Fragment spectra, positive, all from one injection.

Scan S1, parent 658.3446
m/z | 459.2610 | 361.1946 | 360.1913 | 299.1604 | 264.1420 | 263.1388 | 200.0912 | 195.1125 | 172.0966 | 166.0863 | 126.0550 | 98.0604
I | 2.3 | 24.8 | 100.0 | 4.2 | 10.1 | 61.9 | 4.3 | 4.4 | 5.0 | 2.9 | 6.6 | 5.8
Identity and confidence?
Likely formula C33H47N5O9 ([M+H]+, ion C33H48N5O9+). Elutes at 2.3 min.
Fragment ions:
98.0604 C5H8NO+
126.0550 C6H8NO2+
172.0966 C8H14NO3+
195.1125 C10H15N2O2+
200.0912 C9H14NO4+
263.1388 C14H19N2O3+
299.1604 C14H23N2O5+
360.1913 C19H26N3O4+

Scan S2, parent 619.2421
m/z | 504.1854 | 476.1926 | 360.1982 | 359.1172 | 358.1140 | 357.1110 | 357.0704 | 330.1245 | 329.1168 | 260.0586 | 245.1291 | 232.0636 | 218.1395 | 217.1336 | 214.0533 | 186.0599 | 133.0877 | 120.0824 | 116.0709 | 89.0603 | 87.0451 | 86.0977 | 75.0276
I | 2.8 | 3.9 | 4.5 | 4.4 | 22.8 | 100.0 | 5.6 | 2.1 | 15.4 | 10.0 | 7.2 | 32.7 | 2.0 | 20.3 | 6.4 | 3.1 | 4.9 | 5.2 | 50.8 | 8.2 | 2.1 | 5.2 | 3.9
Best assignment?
Tentative composition C29H39N4O9S+. Elutes at 2.3 min.
Fragment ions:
89.0603 C4H9O2+
116.0709 C5H10NO2+
214.0533 C9H12NO3S+
217.1336 C13H17N2O+
232.0636 C9H14NO4S+
245.1291 C14H17N2O2+
260.0586 C10H14NO5S+
357.1110 C15H21N2O6S+

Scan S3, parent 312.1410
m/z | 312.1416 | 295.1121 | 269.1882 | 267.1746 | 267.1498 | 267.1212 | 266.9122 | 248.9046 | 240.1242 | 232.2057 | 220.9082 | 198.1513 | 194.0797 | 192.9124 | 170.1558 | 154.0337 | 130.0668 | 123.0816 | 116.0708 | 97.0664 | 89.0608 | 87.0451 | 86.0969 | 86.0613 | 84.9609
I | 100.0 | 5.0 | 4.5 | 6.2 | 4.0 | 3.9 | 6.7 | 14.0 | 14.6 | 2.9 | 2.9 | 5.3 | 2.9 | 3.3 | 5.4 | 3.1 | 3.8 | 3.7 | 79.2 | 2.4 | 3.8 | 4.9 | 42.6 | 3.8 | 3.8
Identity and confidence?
Tentative composition C13H23NNaO6+. This scan alone may not settle the call. Elutes at 2.3 min.
Fragment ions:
86.0969 C5H12N+
116.0708 C5H10NO2+
267.1212 C12H20NaO5+
312.1416 C13H23NNaO6+ precursor

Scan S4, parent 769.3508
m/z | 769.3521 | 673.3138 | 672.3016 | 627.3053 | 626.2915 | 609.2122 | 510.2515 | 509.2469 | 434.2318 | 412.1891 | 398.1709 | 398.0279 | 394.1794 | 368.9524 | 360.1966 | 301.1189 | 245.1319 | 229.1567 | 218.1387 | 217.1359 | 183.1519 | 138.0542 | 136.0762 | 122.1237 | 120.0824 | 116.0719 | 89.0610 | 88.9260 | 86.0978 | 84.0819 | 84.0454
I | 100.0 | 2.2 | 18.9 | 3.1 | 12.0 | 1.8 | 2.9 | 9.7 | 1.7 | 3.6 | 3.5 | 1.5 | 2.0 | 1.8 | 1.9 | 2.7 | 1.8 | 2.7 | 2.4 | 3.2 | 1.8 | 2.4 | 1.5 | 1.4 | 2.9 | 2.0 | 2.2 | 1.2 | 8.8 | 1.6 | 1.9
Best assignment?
Likely formula C39H50N6O9 ([M+Na]+, ion C39H50N6NaO9+). Class: Polypeptides. This scan alone may not settle the call. Elutes at 2.3 min.
Fragment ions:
136.0762 C8H10NO+
138.0542 C7H8NO2+
218.1387 C10H20NO4+
229.1567 C14H22NaO+
245.1319 C19H17+
398.1709 C21H24N3O5+
626.2915 C30H43N4NaO9+•
769.3521 C39H50N6NaO9+ precursor

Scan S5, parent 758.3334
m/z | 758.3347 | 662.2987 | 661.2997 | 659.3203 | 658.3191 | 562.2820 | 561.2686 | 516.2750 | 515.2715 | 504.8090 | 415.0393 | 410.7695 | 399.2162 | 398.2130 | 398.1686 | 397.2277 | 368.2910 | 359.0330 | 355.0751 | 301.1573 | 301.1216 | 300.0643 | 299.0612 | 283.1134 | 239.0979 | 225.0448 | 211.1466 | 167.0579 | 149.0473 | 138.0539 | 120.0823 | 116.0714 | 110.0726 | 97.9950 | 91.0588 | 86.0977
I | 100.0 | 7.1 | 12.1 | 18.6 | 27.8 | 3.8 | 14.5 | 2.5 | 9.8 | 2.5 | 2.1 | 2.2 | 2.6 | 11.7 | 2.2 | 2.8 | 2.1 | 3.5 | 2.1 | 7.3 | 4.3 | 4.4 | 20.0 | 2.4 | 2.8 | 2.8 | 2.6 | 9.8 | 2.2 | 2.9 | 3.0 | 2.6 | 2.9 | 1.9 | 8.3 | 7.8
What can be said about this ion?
Likely formula C38H49N5O10 ([M+Na]+, ion C38H49N5NaO10+). This scan alone may not settle the call. Elutes at 2.4 min.
Fragment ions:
116.0714 C5H10NO2+
138.0539 C5H6N4O+•
167.0579 C9H8N2Na+
239.0979 C6H15N4O6+
283.1134 C9H19N2O8+
301.1216 C21H17O2+
397.2277 C27H29N2O+
758.3347 C38H49N5NaO10+ precursor

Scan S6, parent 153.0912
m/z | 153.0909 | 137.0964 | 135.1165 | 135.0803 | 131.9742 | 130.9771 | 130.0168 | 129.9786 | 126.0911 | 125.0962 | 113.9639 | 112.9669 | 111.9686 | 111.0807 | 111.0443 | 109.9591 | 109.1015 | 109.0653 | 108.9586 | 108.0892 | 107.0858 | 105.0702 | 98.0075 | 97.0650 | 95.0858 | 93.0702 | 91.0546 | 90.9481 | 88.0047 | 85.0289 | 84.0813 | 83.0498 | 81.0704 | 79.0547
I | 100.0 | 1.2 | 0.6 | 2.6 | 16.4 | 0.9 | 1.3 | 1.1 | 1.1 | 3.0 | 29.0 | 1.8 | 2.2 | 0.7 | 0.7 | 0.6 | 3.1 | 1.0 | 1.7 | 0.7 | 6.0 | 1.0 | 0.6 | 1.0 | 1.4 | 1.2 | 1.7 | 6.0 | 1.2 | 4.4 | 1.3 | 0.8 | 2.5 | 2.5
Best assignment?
Tentative composition C9H13O2+. Elutes at 2.4 min.

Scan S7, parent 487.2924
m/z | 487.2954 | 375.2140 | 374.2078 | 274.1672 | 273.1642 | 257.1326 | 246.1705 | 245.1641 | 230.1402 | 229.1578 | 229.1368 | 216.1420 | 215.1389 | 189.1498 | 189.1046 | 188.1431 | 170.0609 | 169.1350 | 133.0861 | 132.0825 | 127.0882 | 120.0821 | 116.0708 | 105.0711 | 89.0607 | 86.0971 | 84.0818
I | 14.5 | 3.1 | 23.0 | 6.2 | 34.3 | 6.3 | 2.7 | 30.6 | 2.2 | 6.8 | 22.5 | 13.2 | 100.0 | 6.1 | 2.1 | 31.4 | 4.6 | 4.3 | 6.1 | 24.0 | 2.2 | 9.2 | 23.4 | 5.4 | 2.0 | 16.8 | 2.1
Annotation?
Likely formula C26H38N4O5 ([M+H]+, ion C26H39N4O5+). Elutes at 2.3 min.
Fragment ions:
86.0971 C5H12N+
116.0708 C5H10NO2+
170.0609 C11H8NO+
188.1431 C13H18N+
215.1389 C10H19N2O3+
245.1641 C15H21N2O+
257.1326 C20H17+
374.2078 C20H28N3O4+
487.2954 C26H39N4O5+ precursor

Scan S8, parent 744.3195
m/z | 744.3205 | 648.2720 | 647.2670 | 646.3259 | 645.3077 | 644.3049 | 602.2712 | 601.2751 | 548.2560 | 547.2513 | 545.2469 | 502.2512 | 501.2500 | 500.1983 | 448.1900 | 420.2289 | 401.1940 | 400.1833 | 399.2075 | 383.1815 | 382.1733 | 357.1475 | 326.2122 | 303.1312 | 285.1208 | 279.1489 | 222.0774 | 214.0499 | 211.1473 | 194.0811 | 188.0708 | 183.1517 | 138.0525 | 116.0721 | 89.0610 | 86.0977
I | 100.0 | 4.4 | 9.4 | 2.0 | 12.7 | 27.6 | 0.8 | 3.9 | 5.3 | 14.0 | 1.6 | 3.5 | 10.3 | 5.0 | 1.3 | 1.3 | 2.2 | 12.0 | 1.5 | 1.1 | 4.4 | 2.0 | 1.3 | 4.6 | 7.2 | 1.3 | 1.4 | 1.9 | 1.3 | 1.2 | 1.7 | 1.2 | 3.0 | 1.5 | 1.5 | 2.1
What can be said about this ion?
Likely formula C37H47N5O10 ([M+Na]+, ion C37H47N5NaO10+). Elutes at 2.3 min.
Fragment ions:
138.0525 C5H9NNaO2+
188.0708 C11H10NO2+
194.0811 C10H12NO3+
211.1473 C16H19+
214.0499 C12H8NO3+
222.0774 C12H8N5+
279.1489 C18H19N2O+
285.1208 C14H18N2NaO3+
326.2122 C21H28NO2+
545.2469 C26H38N2NaO9+
644.3049 C33H43N5NaO7+
646.3259 C35H44N5O7+
647.2670 C32H40N4NaO9+
744.3205 C37H47N5NaO10+ precursor

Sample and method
Sample origin: Rothia sp.
Acquired on: Q-Exactive
Preparation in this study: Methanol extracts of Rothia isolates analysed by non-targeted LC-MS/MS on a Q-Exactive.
Strain: isolate 4
Extract: methanol
Project: Rothia Isolates
